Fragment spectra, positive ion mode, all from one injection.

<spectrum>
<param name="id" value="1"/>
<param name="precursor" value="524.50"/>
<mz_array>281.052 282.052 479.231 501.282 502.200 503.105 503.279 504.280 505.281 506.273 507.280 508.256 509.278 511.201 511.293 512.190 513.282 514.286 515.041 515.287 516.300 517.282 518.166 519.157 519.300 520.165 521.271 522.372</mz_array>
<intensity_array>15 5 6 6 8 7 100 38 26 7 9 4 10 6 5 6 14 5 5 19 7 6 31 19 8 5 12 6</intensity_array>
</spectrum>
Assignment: Likely siloxane background ion. A better scan would help confirm this. Estimated probability 0.93. tR 15.4 min.

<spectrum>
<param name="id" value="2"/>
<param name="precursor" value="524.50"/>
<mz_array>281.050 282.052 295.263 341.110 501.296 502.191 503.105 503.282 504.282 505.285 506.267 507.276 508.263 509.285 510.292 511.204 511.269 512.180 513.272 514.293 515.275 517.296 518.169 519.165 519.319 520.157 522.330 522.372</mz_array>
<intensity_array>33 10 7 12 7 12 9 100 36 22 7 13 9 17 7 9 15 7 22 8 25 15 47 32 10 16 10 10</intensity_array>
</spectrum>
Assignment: Likely siloxane background ion. A better scan would help confirm this. Estimated probability 0.93. tR 15.4 min.

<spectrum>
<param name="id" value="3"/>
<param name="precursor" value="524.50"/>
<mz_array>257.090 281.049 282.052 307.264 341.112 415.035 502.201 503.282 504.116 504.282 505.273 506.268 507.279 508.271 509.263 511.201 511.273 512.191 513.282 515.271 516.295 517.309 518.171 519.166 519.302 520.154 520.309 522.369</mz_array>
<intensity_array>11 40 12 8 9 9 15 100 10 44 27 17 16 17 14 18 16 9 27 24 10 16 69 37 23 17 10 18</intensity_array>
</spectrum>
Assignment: Likely siloxane background ion. A better scan would help confirm this. Estimated probability 0.93. tR 15.4 min.

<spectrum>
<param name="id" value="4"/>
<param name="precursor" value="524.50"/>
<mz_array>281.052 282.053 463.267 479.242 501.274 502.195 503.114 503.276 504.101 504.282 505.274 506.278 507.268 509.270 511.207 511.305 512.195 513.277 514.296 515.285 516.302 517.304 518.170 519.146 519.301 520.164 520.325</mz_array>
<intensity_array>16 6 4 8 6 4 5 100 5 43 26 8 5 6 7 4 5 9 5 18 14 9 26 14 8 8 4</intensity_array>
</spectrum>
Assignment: Likely siloxane background ion. A better scan would help confirm this. Estimated probability 0.93. tR 15.4 min.

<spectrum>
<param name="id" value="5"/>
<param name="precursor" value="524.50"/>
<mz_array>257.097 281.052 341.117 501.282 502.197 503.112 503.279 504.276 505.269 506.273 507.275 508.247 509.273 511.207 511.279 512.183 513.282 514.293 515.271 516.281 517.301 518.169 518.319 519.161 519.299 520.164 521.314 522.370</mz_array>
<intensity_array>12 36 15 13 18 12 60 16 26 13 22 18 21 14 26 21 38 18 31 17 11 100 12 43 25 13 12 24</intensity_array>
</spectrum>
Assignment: Likely siloxane background ion. A better scan would help confirm this. Estimated probability 0.93. tR 15.4 min.

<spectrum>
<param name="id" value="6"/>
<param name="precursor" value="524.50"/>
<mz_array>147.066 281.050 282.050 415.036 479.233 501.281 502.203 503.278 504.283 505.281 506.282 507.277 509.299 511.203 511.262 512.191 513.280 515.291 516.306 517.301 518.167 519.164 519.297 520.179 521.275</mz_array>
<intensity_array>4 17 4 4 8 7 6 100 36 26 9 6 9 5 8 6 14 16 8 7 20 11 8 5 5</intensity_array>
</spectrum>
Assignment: Likely siloxane background ion. A better scan would help confirm this. Estimated probability 0.93. tR 15.4 min.

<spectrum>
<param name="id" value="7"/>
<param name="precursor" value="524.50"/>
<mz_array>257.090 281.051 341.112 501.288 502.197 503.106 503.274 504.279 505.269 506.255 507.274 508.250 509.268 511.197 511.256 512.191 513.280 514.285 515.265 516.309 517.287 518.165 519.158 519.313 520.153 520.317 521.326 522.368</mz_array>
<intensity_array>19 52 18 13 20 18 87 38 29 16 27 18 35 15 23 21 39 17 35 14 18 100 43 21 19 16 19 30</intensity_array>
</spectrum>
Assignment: Likely siloxane background ion. A better scan would help confirm this. Estimated probability 0.93. tR 15.4 min.

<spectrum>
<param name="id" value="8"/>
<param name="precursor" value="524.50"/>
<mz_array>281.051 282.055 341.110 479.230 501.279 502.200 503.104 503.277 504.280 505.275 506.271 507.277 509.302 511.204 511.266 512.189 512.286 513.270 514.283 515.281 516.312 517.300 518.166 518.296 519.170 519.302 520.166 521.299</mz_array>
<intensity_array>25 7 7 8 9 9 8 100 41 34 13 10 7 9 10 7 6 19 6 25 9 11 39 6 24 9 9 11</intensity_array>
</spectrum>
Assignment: Likely siloxane background ion. A better scan would help confirm this. Estimated probability 0.93. tR 15.4 min.

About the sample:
Sample origin: Homo sapiens
Instrument: TripleTOF 5600+
Sample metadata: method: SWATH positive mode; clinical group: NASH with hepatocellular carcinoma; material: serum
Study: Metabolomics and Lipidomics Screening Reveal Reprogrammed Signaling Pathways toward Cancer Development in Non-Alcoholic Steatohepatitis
Tags: NASH, HCC, Cancer, Metabolomics
